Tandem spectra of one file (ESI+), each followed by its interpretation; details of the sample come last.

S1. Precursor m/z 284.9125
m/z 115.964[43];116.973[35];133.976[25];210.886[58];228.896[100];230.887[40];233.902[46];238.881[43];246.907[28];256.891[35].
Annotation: Likely inorganic or metal-containing ion. Retention time: 645 s.

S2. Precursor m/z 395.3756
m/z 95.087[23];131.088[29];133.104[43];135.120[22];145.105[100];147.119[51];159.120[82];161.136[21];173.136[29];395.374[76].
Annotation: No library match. No formula scored well. Low-mass fragments fit 95.087 C7H11+. Retention time: 474 s.

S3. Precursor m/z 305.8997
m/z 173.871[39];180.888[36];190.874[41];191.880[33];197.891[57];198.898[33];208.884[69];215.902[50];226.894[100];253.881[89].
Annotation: Likely inorganic or metal-containing ion. Retention time: 743 s.

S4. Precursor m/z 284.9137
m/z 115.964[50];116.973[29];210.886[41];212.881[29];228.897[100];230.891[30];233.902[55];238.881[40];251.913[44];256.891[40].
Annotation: Likely inorganic or metal-containing ion. Retention time: 616 s.

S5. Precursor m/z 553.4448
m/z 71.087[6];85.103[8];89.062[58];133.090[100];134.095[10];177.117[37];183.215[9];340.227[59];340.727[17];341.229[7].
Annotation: Tentative composition C28H61N2O8+. Another ion of the same compound would help confirm this. Retention time: 448 s.
Peak formulas, by exact mass: m/z 71.087 C5H11+; m/z 85.103 C6H13+

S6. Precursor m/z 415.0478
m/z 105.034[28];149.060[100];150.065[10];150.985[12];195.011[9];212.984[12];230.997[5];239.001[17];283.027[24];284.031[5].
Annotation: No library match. Ranked ion formulas (unconfirmed): C15H15N2O10S+ (100% of fragment height). Retention time: 745 s.

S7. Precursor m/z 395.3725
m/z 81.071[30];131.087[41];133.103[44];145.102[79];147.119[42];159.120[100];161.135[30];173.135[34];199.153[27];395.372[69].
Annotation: Tentative composition C29H47+. A better scan would help confirm this. Retention time: 552 s.
Peak formulas, by exact mass: m/z 81.071 C6H9+; m/z 131.087 C10H11+; m/z 133.103 C10H13+; m/z 145.102 C11H13+; m/z 147.119 C11H15+; m/z 173.135 C13H17+; m/z 395.372 C29H47+ precursor
Structure candidates, most likely first: Ikshusterol, CCC(CCC(C)C1CCC2C3C(O)C=C4CC(O)CCC4(C)C3CCC12C)C(C)C as [M+H-2H2O]+, p=13%; Stigmast-4-ene-3,6-diol, CCC(CCC(C)C1CCC2C3CC(O)C4=CC(O)CCC4(C)C3CCC12C)C(C)C as [M+H-2H2O]+, p=3%; CCC(CCC(C)C1CCC2C3C=CC4=CC=CCC4(C)C3CCC12C)C(C)C as [M+H]+, p=3%; not listed, p=81%

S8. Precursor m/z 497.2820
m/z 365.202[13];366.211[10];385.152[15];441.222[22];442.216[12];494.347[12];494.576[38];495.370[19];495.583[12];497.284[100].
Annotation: Composition C28H43NaO4P+; not identified further. Another ion of the same compound would help confirm this. Retention time: 491 s.

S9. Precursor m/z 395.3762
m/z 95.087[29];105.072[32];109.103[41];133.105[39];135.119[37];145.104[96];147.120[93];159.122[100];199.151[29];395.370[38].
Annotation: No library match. No formula scored well. Low-mass fragments fit 109.103 C8H13+, 95.087 C7H11+. Retention time: 469 s.

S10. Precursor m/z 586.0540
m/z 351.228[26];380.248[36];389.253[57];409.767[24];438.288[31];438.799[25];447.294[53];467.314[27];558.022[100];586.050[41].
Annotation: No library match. No formula scored well. Neutral losses: C2H4 to 558.022. Retention time: 617 s.

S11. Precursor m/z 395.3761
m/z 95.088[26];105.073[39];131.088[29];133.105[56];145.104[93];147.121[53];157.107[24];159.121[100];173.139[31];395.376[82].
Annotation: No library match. No formula scored well. Retention time: 465 s.

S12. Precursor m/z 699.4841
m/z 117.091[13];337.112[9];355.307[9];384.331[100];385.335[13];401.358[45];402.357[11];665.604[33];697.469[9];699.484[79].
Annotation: Tentatively the lipid PC 30:4 (C38H68NO8P, [M+H]+). The selected precursor is its M+1 isotope peak. Retention time: 548 s.

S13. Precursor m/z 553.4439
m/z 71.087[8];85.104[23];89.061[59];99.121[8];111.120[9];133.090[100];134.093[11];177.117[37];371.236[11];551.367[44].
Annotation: Tentative composition C28H61N2O8+. Another ion of the same compound would help confirm this. Retention time: 438 s.
Peak formulas, by exact mass: m/z 71.087 C5H11+; m/z 371.236 C15H35N2O8+ loss of C13H26

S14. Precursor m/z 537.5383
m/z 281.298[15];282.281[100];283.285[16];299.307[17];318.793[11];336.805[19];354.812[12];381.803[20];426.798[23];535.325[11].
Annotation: Tentatively N-[2-(hexadecanoylamino)ethyl]hexadecanamide, CCCCCCCCCCCCCCCC(=O)NCCNC(=O)CCCCCCCCCCCCCCC or a related isomer (C34H68N2O2, [M+H]+). Likely class: Fatty Acyls. Retention time: 677 s.
Peak formulas, by exact mass: m/z 281.298 C18H37N2+; m/z 282.281 C18H36NO+; m/z 299.307 C18H39N2O+
Structure candidates for C34H68N2O2 [M+H]+, most likely first: N-[2-(hexadecanoylamino)ethyl]hexadecanamide, CCCCCCCCCCCCCCCC(=O)NCCNC(=O)CCCCCCCCCCCCCCC, p=65%; not listed, p=35%

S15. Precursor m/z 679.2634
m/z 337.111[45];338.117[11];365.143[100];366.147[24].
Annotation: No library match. Ranked ion formulas (unconfirmed): C33H43O15+ (90% of fragment height). Retention time: 490 s.

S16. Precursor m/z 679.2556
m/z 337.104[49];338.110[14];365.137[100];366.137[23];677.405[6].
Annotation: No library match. Ranked ion formulas (unconfirmed): C33H43O15+ (87% of fragment height). Retention time: 722 s.

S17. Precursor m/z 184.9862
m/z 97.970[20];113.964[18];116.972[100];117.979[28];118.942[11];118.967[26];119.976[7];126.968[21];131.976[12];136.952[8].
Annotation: Likely inorganic or metal-containing ion. Retention time: 734 s.

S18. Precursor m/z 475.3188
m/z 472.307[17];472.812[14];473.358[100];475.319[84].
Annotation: Tentative composition C27H43N2O5+. The call may need more than this one scan. Some main peaks are unassigned, so the spectrum may be mixed. Retention time: 430 s.

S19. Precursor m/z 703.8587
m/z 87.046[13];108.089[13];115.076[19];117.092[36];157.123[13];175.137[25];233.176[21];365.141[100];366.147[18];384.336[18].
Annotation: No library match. No formula scored well. Low-mass fragments fit 87.046 C4H7O2+. Retention time: 559 s.

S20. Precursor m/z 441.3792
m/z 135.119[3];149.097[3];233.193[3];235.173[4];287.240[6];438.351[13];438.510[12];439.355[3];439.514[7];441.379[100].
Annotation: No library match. No formula scored well. Low-mass fragments fit 135.119 C10H15+. Retention time: 533 s.

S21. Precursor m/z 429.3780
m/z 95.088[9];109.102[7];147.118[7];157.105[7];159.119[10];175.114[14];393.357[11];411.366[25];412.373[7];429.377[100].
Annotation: C29H49O2+; most likely C29H48O2 as [M+H]+. No structure assigned. Retention time: 564 s.
Peak formulas, by exact mass: m/z 109.102 C8H13+; m/z 147.118 C11H15+; m/z 159.119 C12H15+; m/z 393.357 C29H45+ loss of 2 H2O; m/z 411.366 C29H47O+ loss of H2O; m/z 429.377 C29H49O2+ precursor
Structure candidates for C29H48O2 [M+H]+, most likely first: CCC(CCC(C)C1CCC2C3C(=O)C=C4CC(O)CCC4(C)C3CCC12C)C(C)C, p=25%; 6alpha-hydroxystigmast-4-en-3-one, CCC(CCC(C)C1CCC2C3CC(O)C4=CC(=O)CCC4(C)C3CCC12C)C(C)C, p=6%; CCC(CCC(C)C1CCC2C3C(C=O)=C4CC(O)CCC4(C)C3CCC12C)C(C)C, p=5%; not listed, p=64%

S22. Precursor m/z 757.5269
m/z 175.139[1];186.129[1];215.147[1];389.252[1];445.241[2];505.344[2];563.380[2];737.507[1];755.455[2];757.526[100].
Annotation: Tentative composition C42H75N2NaO6P+. Another ion of the same compound would help confirm this. Retention time: 561 s.
Peak formulas, by exact mass: m/z 186.129 C13H16N+; m/z 445.241 C19H39N2NaO6P+; m/z 757.526 C42H75N2NaO6P+ precursor

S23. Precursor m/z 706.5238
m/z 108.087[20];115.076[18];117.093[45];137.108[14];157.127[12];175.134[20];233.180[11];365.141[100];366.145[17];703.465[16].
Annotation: Tentative composition C41H73NO6P+. Another ion of the same compound would help confirm this. Retention time: 549 s.

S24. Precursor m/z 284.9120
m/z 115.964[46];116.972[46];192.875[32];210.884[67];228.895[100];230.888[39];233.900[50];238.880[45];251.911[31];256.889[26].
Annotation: Likely inorganic or metal-containing ion. Retention time: 709 s.

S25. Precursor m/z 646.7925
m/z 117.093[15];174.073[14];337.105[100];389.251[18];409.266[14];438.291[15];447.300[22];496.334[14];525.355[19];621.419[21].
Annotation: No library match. No formula scored well. Low-mass fragments fit 117.093 C6H13O2+. Retention time: 649 s.

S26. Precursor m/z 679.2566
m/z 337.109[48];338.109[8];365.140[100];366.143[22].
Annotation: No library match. Ranked ion formulas (unconfirmed): C31H44NaO15+ (93% of fragment height). Retention time: 582 s.

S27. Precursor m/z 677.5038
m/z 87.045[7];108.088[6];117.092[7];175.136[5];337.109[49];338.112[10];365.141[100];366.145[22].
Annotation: Tentative composition C37H70N2NaO7+. A better scan would help confirm this. Retention time: 540 s.

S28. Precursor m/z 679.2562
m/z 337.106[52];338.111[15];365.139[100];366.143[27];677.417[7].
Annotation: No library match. Ranked ion formulas (unconfirmed): C33H43O15+ (91% of fragment height). Retention time: 616 s.

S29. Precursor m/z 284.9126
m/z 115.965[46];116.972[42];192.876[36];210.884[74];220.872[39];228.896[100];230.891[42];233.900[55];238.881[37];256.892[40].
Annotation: Likely inorganic or metal-containing ion. Retention time: 677 s.

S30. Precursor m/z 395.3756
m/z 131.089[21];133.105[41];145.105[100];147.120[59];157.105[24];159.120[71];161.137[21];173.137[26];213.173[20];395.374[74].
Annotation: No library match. No formula scored well. Retention time: 471 s.

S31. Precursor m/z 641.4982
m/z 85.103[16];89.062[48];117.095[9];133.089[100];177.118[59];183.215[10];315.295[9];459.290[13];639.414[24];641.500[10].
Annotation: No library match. No formula scored well. Low-mass fragments fit 85.103 C6H13+. Retention time: 439 s.

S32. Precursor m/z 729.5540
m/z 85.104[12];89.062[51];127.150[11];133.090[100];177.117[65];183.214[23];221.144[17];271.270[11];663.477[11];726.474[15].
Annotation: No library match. No formula scored well. Low-mass fragments fit 127.150 C9H19+. Retention time: 445 s.

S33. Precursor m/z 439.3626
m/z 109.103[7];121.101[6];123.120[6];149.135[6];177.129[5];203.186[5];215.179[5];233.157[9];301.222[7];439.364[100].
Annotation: Composition C30H47O2+; not identified further. A better scan would help confirm this. Retention time: 546 s.

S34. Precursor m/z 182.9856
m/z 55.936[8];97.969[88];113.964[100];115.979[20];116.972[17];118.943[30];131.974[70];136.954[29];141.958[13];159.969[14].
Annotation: Likely inorganic or metal-containing ion. Retention time: 747 s.

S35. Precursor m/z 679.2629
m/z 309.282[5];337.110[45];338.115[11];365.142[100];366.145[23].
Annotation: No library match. Ranked ion formulas (unconfirmed): C33H43O15+ (88% of fragment height). Retention time: 508 s.

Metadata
Organism or sample type: Homo sapiens
Acquired on: maXis
Preparation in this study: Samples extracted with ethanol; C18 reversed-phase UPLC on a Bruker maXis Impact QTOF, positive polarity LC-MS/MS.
Clinical group: healthy late preterm infant
Material: skin swab
Method: C18 RP-UPLC maXis Impact positive mode
Accession: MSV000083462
